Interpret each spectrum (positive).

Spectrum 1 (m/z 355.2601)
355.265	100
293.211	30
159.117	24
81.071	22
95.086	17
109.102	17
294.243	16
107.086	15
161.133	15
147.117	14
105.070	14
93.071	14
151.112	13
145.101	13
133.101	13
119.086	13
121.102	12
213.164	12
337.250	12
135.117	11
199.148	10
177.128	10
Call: Precursor loses H2O to 337.250. Ranked ion formulas (unconfirmed): C19H35N2O4+ (96% of fragment height). Top candidate: [M+H]+ of C19H34N2O4. If C19H35N2O4+: fragment formulas: 337.250 C19H33N2O3+, 294.243 C18H32NO2+, 293.211 C18H29O3+, 213.164 C16H21+, 177.128 C12H17O+, 161.133 C12H17+, 159.117 C12H15+, 151.112 C10H15O+, 147.117 C11H15+, 145.101 C11H13+, 135.117 C10H15+, 133.101 C10H13+, 121.102 C9H13+, 119.086 C9H11+, 109.102 C8H13+, 107.086 C8H11+, 105.070 C8H9+, 95.086 C7H11+, 93.071 C7H9+, 81.071 C6H9+. Elutes at 358 s.

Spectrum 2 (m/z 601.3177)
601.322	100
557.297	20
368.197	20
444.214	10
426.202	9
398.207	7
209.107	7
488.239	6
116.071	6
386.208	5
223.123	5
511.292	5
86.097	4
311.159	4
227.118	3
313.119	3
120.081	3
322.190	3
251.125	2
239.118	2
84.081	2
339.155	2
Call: Small ions: 120.081 C8H10N+, 116.071 C5H10NO2+, 86.097 C5H12N+, 84.081 C5H10N+. Elutes at 351 s.

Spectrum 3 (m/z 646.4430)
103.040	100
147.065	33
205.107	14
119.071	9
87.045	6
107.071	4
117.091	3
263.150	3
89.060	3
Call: Ranked ion formulas (unconfirmed): C34H65NO8P+ (100% of fragment height); C36H60N3O7+ (100% of fragment height). Top candidate: [M+H]+ of C34H64NO8P. If C34H65NO8P+: main product ions: 205.107 C9H17O5+, 147.065 C6H11O4+, 119.071 C5H11O3+, 107.071 C4H11O3+, 103.040 C4H7O3+, 87.045 C4H7O2+. Elutes at 412 s.

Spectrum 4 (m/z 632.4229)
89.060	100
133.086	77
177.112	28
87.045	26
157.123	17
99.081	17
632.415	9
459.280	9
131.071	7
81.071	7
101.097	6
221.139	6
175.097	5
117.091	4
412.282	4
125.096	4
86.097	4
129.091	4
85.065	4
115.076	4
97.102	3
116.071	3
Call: Likely formula C29H58O13 ([M+NH4]+, ion C29H62NO13+). Elutes at 356 s.
Candidates for C29H58O13 [M+NH4]+, with the chance of each: C=CCOCCOCCOCCOCCOCCOCCOCCOCCOCCOCCOCCOCCOCC: 23% | none of these: 77%
Peak assignments: 81.071: C6H9+ | 87.045: C4H7O2+ | 89.060: C4H9O2+ | 99.081: C6H11O+ | 101.097: C6H13O+ | 117.091: C6H13O2+ | 131.071: C6H11O3+ | 133.086: C6H13O3+ | 157.123: C9H17O2+ | 175.097: C8H15O4+ | 177.112: C8H17O4+ | 221.139: C10H21O5+ | 459.280: C20H43O11+ (C9H19NO2 lost) | 632.415: C29H62NO13+ precursor

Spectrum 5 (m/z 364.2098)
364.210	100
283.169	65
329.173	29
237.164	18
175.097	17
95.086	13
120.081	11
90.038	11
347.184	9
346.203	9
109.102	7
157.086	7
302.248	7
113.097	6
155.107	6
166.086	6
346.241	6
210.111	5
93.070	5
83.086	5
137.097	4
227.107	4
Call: Precursor loses NH3 to 347.184, H2O + NH3 to 329.173. Small ions: 155.107 C9H15O2+, 137.097 C9H13O+, 120.081 C8H10N+, 113.097 C7H13O+, 109.102 C8H13+, 95.086 C7H11+, 93.070 C7H9+, 83.086 C6H11+. Elutes at 409 s.

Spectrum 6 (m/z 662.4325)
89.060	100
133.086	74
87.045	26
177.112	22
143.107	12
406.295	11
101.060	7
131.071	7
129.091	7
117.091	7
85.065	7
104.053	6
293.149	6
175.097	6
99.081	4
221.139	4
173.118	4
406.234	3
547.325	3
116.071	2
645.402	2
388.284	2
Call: Likely formula C30H60O14 ([M+NH4]+, ion C30H64NO14+). Elutes at 335 s.
Peak assignments: 85.065: C5H9O+ | 87.045: C4H7O2+ | 89.060: C4H9O2+ | 99.081: C6H11O+ | 101.060: C5H9O2+ | 117.091: C6H13O2+ | 129.091: C7H13O2+ | 131.071: C6H11O3+ | 133.086: C6H13O3+ | 143.107: C8H15O2+ | 175.097: C8H15O4+ | 177.112: C8H17O4+ | 221.139: C10H21O5+

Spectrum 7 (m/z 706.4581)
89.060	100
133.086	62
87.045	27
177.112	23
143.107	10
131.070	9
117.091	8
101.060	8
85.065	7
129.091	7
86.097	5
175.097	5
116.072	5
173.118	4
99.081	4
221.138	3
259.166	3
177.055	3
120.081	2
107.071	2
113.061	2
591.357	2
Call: Ion formula probably C32H68NO15+. Elutes at 340 s.
Peak assignments: 85.065: C5H9O+ | 87.045: C4H7O2+ | 89.060: C4H9O2+ | 101.060: C5H9O2+ | 117.091: C6H13O2+ | 129.091: C7H13O2+ | 131.070: C6H11O3+ | 133.086: C6H13O3+ | 143.107: C8H15O2+ | 173.118: C9H17O3+ | 175.097: C8H15O4+ | 177.112: C8H17O4+

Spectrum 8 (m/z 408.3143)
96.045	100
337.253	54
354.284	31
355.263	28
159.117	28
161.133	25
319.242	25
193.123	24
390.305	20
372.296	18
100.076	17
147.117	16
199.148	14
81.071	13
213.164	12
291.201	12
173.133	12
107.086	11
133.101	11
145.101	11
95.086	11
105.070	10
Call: Precursor loses H2O to 390.305, 3 H2O to 354.284. Small ions: 173.133 C13H17+, 161.133 C12H17+, 159.117 C12H15+, 147.117 C11H15+, 145.101 C11H13+, 133.101 C10H13+, 107.086 C8H11+, 105.070 C8H9+, 100.076 C5H10NO+, 96.045 C5H6NO+, 95.086 C7H11+, 81.071 C6H9+. Elutes at 352 s.

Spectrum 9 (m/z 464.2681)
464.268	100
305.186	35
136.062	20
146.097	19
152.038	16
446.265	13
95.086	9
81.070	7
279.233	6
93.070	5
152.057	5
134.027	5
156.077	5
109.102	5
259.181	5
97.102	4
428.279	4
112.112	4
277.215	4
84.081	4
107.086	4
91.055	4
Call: Small ions: 156.077 C6H10N3O2+, 146.097 C10H12N+, 136.062 C5H6N5+, 112.112 C7H14N+, 109.102 C8H13+, 107.086 C8H11+, 97.102 C7H13+, 95.086 C7H11+, 93.070 C7H9+, 91.055 C7H7+, 84.081 C5H10N+, 81.070 C6H9+. Elutes at 336 s.

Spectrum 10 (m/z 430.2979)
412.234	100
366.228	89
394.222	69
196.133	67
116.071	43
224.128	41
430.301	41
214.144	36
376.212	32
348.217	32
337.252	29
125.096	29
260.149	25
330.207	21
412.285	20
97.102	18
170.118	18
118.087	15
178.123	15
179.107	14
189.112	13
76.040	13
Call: Small ions: 125.096 C8H13O+, 118.087 C5H12NO2+, 116.071 C5H10NO2+, 97.102 C7H13+, 76.040 C2H6NO2+. Elutes at 347 s.

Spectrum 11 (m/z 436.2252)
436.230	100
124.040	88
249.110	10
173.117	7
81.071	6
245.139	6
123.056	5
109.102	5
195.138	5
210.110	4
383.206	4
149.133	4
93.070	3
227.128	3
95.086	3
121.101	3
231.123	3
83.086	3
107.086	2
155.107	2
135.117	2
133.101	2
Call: Small ions: 124.040 C6H6NO2+, 123.056 C6H7N2O+, 109.102 C8H13+, 81.071 C6H9+. Elutes at 361 s.

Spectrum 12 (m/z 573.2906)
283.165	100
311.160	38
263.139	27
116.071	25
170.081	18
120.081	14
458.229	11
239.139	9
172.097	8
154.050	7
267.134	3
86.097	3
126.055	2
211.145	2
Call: Small ions: 120.081 C8H10N+, 116.071 C5H10NO2+. Elutes at 408 s.

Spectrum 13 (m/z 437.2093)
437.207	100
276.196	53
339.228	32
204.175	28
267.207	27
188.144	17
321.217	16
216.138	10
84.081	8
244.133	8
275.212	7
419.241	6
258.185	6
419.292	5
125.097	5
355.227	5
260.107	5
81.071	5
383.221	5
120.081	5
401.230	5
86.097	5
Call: Small ions: 125.097 C8H13O+, 120.081 C8H10N+, 86.097 C5H12N+, 84.081 C5H10N+, 81.071 C6H9+. Ranked ion formulas (unconfirmed): C22H33N2O5S+ (83% of fragment height). Elutes at 403 s.

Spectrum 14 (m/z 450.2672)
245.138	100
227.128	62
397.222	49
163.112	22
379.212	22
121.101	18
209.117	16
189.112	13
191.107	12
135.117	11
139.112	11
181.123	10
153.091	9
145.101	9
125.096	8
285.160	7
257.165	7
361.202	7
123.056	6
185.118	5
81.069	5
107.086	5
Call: Ion formula probably C21H40NO9+. Elutes at 384 s.
Peak assignments: 81.069: C6H9+ | 107.086: C8H11+ | 121.101: C9H13+ | 125.096: C8H13O+ | 135.117: C10H15+ | 139.112: C9H15O+ | 145.101: C11H13+ | 153.091: C9H13O2+ | 163.112: C11H15O+ | 181.123: C11H17O2+ | 185.118: C10H17O3+ | 189.112: C9H17O4+ | 191.107: C12H15O2+ | 209.117: C12H17O3+ | 227.128: C12H19O4+ | 245.138: C12H21O5+ | 361.202: C21H29O5+ (H11NO4 lost) | 379.212: C21H31O6+ (H9NO3 lost) | 397.222: C21H33O7+ (2 H2O + NH3 lost)

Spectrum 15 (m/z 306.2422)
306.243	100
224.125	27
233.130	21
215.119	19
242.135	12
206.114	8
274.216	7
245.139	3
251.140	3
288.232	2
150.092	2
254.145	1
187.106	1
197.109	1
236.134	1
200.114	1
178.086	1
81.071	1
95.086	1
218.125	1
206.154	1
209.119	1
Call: Precursor loses CH4O to 274.216. Small ions: 150.092 C9H12NO+. Elutes at 402 s.

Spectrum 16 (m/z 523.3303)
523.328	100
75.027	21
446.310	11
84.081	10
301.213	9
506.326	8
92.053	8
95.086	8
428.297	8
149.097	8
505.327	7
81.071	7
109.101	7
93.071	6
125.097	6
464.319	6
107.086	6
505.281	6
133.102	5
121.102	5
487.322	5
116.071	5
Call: Small ions: 149.097 C10H13O+, 133.102 C10H13+, 125.097 C8H13O+, 121.102 C9H13+, 116.071 C5H10NO2+, 109.101 C8H13+, 107.086 C8H11+, 95.086 C7H11+, 93.071 C7H9+, 84.081 C5H10N+, 81.071 C6H9+. Elutes at 410 s.

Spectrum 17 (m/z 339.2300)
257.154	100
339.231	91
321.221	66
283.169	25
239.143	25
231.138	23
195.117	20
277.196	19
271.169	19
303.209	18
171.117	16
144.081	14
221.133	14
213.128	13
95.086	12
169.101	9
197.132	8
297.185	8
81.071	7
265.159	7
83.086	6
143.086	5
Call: Ion formula probably C23H31O2+. Elutes at 370 s.
Peak assignments: 81.071: C6H9+ | 83.086: C6H11+ | 95.086: C7H11+ | 143.086: C11H11+ (C12H20O2 lost) | 169.101: C13H13+ (C10H18O2 lost) | 171.117: C13H15+ (C10H16O2 lost) | 195.117: C15H15+ (C8H16O2 lost) | 197.132: C15H17+ (C8H14O2 lost) | 213.128: C15H17O+ (C8H14O lost) | 221.133: C17H17+ (C6H14O2 lost) | 231.138: C15H19O2+ (C8H12 lost) | 239.143: C17H19O+ (C6H12O lost) | 257.154: C17H21O2+ (C6H10 lost) | 265.159: C19H21O+ (C4H10O lost) | 271.169: C18H23O2+ (C5H8 lost) | 277.196: C21H25+ (C2H6O2 lost) | 283.169: C19H23O2+ (C4H8 lost) | 297.185: C20H25O2+ (C3H6 lost) | 321.221: C23H29O+ (H2O lost) | 339.231: C23H31O2+ precursor

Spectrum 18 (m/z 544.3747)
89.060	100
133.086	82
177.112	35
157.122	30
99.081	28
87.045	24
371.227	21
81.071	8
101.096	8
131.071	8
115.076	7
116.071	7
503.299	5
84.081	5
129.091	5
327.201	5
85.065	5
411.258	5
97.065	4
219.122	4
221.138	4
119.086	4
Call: Small ions: 133.086 C6H13O3+, 131.071 C6H11O3+, 116.071 C5H10NO2+, 115.076 C6H11O2+, 101.096 C6H13O+, 99.081 C6H11O+, 89.060 C4H9O2+, 87.045 C4H7O2+, 84.081 C5H10N+, 81.071 C6H9+. Ranked ion formulas (unconfirmed): C27H56NNaO6P+ (92% of fragment height). Elutes at 346 s.

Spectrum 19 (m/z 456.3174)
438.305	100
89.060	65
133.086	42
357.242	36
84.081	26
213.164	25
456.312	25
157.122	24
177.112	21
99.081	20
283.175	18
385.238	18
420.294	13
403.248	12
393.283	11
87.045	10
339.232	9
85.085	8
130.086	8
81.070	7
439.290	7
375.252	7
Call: Small ions: 157.122 C9H17O2+, 133.086 C6H13O3+, 130.086 C6H12NO2+, 99.081 C6H11O+, 89.060 C4H9O2+, 87.045 C4H7O2+, 84.081 C5H10N+, 81.070 C6H9+. Elutes at 332 s.

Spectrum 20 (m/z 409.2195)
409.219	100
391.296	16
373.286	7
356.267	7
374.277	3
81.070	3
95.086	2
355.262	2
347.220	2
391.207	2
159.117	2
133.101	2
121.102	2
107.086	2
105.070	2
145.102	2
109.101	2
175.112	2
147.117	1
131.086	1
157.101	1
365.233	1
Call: The ion is C20H34NaO7+. Another ion of the same compound would help confirm this. Elutes at 417 s.

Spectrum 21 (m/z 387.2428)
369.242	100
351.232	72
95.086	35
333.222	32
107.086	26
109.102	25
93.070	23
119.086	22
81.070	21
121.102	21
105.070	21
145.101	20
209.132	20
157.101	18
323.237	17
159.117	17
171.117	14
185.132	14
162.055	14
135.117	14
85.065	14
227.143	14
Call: Small ions: 171.117 C13H15+, 159.117 C12H15+, 157.101 C12H13+, 145.101 C11H13+, 135.117 C10H15+, 121.102 C9H13+, 119.086 C9H11+, 109.102 C8H13+, 107.086 C8H11+, 105.070 C8H9+, 95.086 C7H11+, 93.070 C7H9+, 85.065 C5H9O+, 81.070 C6H9+. Elutes at 342 s.

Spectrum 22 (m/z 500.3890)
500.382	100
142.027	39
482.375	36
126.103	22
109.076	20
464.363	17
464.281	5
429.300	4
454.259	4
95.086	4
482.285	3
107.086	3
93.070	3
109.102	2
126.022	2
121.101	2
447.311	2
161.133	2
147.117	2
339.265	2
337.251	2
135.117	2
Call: Small ions: 161.133 C12H17+, 126.103 C6H12N3+, 121.101 C9H13+, 109.102 C8H13+, 109.076 C6H9N2+, 107.086 C8H11+, 95.086 C7H11+, 93.070 C7H9+. Elutes at 408 s.

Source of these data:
Species: Mus musculus
Mass spectrometer: Q Exactive
Study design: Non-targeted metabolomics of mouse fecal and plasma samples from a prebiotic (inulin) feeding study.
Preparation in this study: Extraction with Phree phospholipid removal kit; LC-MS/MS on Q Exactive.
Sample: material: feces; extract: Phree phospholipid removal kit; treatment: inulin prebiotic
Project: Plasma and Fecal Samples
Tags: metabolomics, plasma
